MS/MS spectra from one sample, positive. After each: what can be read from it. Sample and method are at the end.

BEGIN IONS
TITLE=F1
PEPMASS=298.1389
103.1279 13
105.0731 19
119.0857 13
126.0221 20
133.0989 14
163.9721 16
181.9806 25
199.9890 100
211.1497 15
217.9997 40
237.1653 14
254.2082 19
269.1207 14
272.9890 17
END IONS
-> Ion formula probably C16H21NNaO3+. Another ion of the same compound would help confirm this. Some main peaks are unassigned, so the spectrum may be mixed. Retention time: 4.0 min.

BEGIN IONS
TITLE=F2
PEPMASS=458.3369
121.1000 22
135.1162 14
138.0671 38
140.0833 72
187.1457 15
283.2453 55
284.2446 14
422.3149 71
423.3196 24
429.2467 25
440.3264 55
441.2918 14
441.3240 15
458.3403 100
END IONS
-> Likely formula C27H43N3O3 ([M+H]+, ion C27H44N3O3+). Likely class: Steroids and steroid derivatives. Retention time: 4.7 min.
Peak formulas, by exact mass: 458.3403 = precursor; 440.3264 = C27H42N3O2+ loss of H2O; 422.3149 = C27H40N3O+ loss of 2 H2O; 187.1457 = C9H19N2O2+; 138.0671 = C6H8N3O+; 135.1162 = C10H15+; 121.1000 = C9H13+

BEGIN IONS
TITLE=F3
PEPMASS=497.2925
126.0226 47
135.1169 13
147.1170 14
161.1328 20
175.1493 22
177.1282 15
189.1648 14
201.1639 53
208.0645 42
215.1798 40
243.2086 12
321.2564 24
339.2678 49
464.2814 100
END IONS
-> Likely formula C27H48O8S ([M+H-2H2O]+, ion C27H45O6S+). Likely class: Steroids and steroid derivatives. This scan alone may not settle the call. Retention time: 4.7 min.
Chance of each structure for C27H48O8S [M+H-2H2O]+: 0.04 CC(COS(=O)(=O)O)C(O)CCC(C)C1CCC2C3C(O)CC4CC(O)CCC4(C)C3CC(O)C12C; 0.04 CC(CO)C(CCC(C)C1CCC2C3C(O)CC4CC(O)CCC4(C)C3CC(O)C12C)OS(=O)(=O)O (in silico); 0.03 5b-Cyprinol sulfate, CC(CCCC(CO)COS(=O)(=O)O)C1CCC2C3C(O)CC4CC(O)CCC4(C)C3CC(O)C12C; 0.89 not listed
Peak formulas, by exact mass: 339.2678 = C24H35O+ loss of C3H10O5S; 321.2564 = C24H33+ loss of C3H12O6S; 243.2086 = C18H27+; 215.1798 = C16H23+; 201.1639 = C15H21+; 189.1648 = C14H21+; 177.1282 = C12H17O+; 175.1493 = C13H19+; 161.1328 = C12H17+; 147.1170 = C11H15+; 135.1169 = C10H15+

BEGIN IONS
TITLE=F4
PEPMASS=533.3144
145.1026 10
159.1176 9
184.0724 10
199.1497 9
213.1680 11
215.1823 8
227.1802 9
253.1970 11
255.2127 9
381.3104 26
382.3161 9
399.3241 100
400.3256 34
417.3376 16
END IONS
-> Ion formula C27H49O8S+; adduct and structure open. Some main peaks are unassigned, so the spectrum may be mixed. Retention time: 4.8 min.

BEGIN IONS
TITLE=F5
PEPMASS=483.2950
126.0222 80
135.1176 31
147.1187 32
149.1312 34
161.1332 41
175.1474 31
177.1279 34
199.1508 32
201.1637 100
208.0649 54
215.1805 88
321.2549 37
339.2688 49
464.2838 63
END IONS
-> By mass alone: 161.1332 C12H17+, 135.1176 C10H15+. No confident formula. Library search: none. Retention time: 4.8 min.

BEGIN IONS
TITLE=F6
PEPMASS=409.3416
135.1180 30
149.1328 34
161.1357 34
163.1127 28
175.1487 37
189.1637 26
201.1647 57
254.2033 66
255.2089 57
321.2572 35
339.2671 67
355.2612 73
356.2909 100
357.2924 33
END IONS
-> Ion formula probably C24H45N2O3+. Retention time: 5.1 min.
Peak formulas, by exact mass: 339.2671 = C19H35N2O3+ loss of C5H10; 321.2572 = C19H33N2O2+ loss of C5H12O; 255.2089 = C14H27N2O2+ loss of C10H18O; 201.1647 = C15H21+; 189.1637 = C14H21+; 175.1487 = C13H19+; 163.1127 = C11H15O+; 149.1328 = C11H17+; 135.1180 = C10H15+

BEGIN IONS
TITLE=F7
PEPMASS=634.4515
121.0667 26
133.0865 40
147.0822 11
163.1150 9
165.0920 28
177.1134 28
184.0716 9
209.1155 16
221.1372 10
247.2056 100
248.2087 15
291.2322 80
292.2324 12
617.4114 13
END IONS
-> Tentatively Nonoxynol-9, CCCCCCCCCc1ccc(OCCOCCOCCOCCOCCOCCOCCOCCOCCO)cc1 (C33H60O10, [M+NH4]+). Likely class: Phenol ethers. Retention time: 6.5 min.
Chance of each structure for C33H60O10 [M+NH4]+: 0.51 Nonoxynol-9, CCCCCCCCCc1ccc(OCCOCCOCCOCCOCCOCCOCCOCCOCCO)cc1; 0.07 CCC(C)CCC(CC)c1ccc(OCCOCCOCCOCCOCCOCCOCCOCCOCCO)cc1; 0.06 CCC(C)CC(C)(CC)c1ccc(OCCOCCOCCOCCOCCOCCOCCOCCOCCO)cc1; 0.05 CCCCCCC(C)(C)c1ccc(OCCOCCOCCOCCOCCOCCOCCOCCOCCO)cc1; 0.31 not listed
Peak formulas, by exact mass: 291.2322 = C19H31O2+; 247.2056 = C17H27O+; 221.1372 = C10H21O5+; 209.1155 = C12H17O3+; 177.1134 = C8H17O4+; 165.0920 = C10H13O2+; 133.0865 = C6H13O3+

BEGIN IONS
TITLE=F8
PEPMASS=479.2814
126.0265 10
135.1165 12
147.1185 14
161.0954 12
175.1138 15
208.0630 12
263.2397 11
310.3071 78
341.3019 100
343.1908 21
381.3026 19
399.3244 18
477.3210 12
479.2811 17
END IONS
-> Precursor loses SO3 to 399.3244, H3PO4 to 381.3026. No confident formula. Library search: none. Retention time: 6.6 min.

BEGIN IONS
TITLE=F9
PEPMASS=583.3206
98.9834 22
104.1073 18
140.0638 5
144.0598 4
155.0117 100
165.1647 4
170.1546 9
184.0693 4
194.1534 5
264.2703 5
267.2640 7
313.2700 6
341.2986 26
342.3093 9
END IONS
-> Probably LPI 18:0, C27H53O12P, as [M+H-H2O]+. This scan alone may not settle the call. Retention time: 6.6 min.
Peak formulas, by exact mass: 165.1647 = C12H21+; 98.9834 = H4O4P+

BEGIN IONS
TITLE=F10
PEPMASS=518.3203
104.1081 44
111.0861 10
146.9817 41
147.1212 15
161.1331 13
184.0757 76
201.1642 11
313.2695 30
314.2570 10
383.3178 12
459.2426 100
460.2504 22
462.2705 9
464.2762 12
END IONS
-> Ion formula C24H50NNaO7P+; adduct and structure open. Retention time: 7.3 min.
Peak formulas, by exact mass: 383.3178 = C23H43O4+ loss of CH7NNaO3P; 201.1642 = C15H21+; 184.0757 = C12H10NO+; 161.1331 = C12H17+; 146.9817 = C2H5NaO4P+; 104.1081 = C5H14NO+

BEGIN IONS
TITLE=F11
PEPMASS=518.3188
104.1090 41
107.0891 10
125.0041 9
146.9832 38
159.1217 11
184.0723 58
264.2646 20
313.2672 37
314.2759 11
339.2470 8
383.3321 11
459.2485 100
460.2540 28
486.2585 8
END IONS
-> Probably LPC 16:0, C24H50NO7P, as [M+Na]+. Retention time: 7.4 min.
Peak formulas, by exact mass: 459.2485 = C21H41NaO7P+ loss of C3H9N; 264.2646 = C16H35NNa+

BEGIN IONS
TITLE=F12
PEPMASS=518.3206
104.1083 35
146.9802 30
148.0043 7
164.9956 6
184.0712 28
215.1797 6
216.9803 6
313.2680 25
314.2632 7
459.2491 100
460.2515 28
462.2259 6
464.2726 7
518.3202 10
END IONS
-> Probably LPC 16:0, C24H50NO7P, as [M+Na]+. Retention time: 7.5 min.
Peak formulas, by exact mass: 518.3202 = precursor; 464.2726 = C20H44NNaO7P+ loss of C4H6; 459.2491 = C21H41NaO7P+ loss of C3H9N; 215.1797 = C16H23+; 104.1083 = C5H14NO+

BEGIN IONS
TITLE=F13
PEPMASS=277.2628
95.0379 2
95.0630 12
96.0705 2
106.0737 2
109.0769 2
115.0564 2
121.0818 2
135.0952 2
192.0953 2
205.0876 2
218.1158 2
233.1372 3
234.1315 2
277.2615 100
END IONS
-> Ion formula probably C18H33N2+. This scan alone may not settle the call. Retention time: 8.1 min.

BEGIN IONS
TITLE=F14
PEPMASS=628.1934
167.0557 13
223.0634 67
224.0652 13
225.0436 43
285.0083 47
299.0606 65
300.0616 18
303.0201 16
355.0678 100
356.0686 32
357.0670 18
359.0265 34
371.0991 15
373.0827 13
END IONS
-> Likely siloxane background ion. Retention time: 8.1 min.

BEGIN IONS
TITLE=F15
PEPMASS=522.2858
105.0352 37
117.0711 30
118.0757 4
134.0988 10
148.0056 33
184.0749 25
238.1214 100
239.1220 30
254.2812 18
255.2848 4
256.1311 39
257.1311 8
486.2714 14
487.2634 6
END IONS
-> Ion formula probably C26H45NNaO6S+. This scan alone may not settle the call. Retention time: 8.4 min.
Chance of each structure for C26H45NO6S [M+Na]+: 0.20 Taurodeoxycholic acid, CC(CCC(=O)NCCS(=O)(=O)O)C1CCC2C3CCC4CC(O)CCC4(C)C3CC(O)C12C; 0.80 not listed
Peak formulas, by exact mass: 134.0988 = C6H16NS+; 117.0711 = C9H9+; 105.0352 = C7H5O+

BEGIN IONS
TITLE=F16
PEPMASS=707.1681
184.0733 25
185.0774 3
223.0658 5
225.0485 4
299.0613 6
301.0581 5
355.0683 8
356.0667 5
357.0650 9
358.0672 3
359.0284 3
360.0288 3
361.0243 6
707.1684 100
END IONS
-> Likely siloxane background ion. This scan alone may not settle the call. Retention time: 8.5 min.

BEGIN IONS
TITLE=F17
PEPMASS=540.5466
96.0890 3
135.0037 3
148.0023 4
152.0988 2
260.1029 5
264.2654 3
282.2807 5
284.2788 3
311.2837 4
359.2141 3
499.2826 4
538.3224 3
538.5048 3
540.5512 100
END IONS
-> Likely inorganic or metal-containing ion. This scan alone may not settle the call. Retention time: 8.7 min.

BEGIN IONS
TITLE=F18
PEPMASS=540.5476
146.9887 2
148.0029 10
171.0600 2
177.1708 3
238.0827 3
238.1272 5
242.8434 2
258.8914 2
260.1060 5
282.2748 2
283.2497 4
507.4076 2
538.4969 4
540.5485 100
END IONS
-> Likely inorganic or metal-containing ion. This scan alone may not settle the call. Retention time: 8.7 min.

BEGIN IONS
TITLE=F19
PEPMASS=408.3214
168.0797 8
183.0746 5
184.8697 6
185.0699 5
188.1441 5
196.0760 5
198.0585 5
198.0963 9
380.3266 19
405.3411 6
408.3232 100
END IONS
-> Ion formula probably C28H42NO+. This scan alone may not settle the call. Retention time: 8.8 min.

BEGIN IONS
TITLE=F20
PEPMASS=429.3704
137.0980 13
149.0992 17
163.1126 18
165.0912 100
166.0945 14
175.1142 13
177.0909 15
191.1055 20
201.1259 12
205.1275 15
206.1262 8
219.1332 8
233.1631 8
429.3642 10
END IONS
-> Ion formula C29H49O2+; adduct and structure open. Likely class: Prenol lipids. This scan alone may not settle the call. Retention time: 8.8 min.
Chance of each structure for C29H48O2 [M+H]+: 0.24 Cc1c(C)c2c(c(C)c1O)C=CC(C)(CCCC(C)CCCC(C)CCCC(C)C)O2; 0.04 C=C(C)C(CCC(C)CCCC(C)C)CCC1(C)CCc2c(C)c(O)c(C)c(C)c2O1; 0.72 not listed
Peak formulas, by exact mass: 201.1259 = C14H17O+; 191.1055 = C12H15O2+; 177.0909 = C11H13O2+; 165.0912 = C10H13O2+; 163.1126 = C11H15O+

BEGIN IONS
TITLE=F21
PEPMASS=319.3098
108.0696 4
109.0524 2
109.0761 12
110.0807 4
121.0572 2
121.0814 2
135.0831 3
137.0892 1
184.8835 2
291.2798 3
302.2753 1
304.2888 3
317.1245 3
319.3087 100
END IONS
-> Ion formula probably C21H39N2+. This scan alone may not settle the call. Retention time: 8.9 min.
Peak formulas, by exact mass: 319.3087 = precursor; 291.2798 = C19H35N2+ loss of C2H4; 109.0761 = C6H9N2+

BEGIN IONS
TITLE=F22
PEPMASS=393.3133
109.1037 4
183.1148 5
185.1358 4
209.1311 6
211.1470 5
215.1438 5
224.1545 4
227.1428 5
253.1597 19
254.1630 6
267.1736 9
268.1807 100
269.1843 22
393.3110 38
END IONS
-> Ion formula probably C28H41O+. This spectrum alone may not be enough to confirm it. Retention time: 8.9 min.
Chance of each structure for C28H40O [M+H]+: 0.18 Ergosta-4,6,8(14),22-tetraen-3-one, CC(C)C(C)C=CC(C)C1CCC2=C3C=CC4=CC(=O)CCC4(C)C3CCC21C; 0.82 not listed
Peak formulas, by exact mass: 393.3110 = precursor; 267.1736 = C19H23O+ loss of C9H18; 253.1597 = C18H21O+ loss of C10H20; 227.1428 = C16H19O+ loss of C12H22; 215.1438 = C15H19O+ loss of C13H22; 211.1470 = C16H19+ loss of C12H22O; 209.1311 = C16H17+ loss of C12H24O

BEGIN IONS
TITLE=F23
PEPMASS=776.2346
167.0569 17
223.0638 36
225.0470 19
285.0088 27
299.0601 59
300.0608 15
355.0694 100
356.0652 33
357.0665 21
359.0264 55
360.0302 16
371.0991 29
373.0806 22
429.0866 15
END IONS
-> Likely siloxane background ion. Retention time: 8.9 min.

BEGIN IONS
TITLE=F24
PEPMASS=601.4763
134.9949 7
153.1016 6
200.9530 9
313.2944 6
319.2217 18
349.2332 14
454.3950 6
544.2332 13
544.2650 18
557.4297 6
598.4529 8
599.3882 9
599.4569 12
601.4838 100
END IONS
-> Ion formula probably C36H66NaO5+. This scan alone may not settle the call. Retention time: 8.9 min.

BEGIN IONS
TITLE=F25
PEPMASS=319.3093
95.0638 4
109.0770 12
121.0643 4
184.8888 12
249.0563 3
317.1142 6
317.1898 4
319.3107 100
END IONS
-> Ion formula probably C21H39N2+. This scan alone may not settle the call. Retention time: 8.9 min.

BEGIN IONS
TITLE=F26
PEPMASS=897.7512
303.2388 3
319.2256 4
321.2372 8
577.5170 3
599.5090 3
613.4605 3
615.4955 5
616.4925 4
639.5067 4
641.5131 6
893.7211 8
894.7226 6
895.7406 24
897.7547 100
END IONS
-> Ion formula probably C55H102NaO7+. This scan alone may not settle the call. Retention time: 9.1 min.

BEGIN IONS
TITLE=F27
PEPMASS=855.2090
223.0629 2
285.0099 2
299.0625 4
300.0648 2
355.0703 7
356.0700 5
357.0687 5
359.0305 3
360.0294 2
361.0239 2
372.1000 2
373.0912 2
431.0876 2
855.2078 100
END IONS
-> Ion formula probably C42H40NaO18+. This scan alone may not settle the call. Retention time: 9.2 min.
Peak formulas, by exact mass: 855.2078 = precursor; 299.0625 = C9H15O11+; 285.0099 = C7H9O12+

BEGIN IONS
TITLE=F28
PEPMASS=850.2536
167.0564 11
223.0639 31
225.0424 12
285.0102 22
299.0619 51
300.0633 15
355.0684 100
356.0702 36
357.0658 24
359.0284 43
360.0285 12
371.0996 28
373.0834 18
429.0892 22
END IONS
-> Likely siloxane background ion. Retention time: 9.3 min.

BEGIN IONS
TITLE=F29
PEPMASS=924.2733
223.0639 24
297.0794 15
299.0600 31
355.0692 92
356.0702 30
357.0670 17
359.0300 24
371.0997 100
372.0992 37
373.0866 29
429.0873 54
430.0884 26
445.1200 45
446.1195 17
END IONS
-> Likely siloxane background ion. Retention time: 9.6 min.

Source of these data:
Source given for the study: animalia
Mass spectrometer: maXis
Preparation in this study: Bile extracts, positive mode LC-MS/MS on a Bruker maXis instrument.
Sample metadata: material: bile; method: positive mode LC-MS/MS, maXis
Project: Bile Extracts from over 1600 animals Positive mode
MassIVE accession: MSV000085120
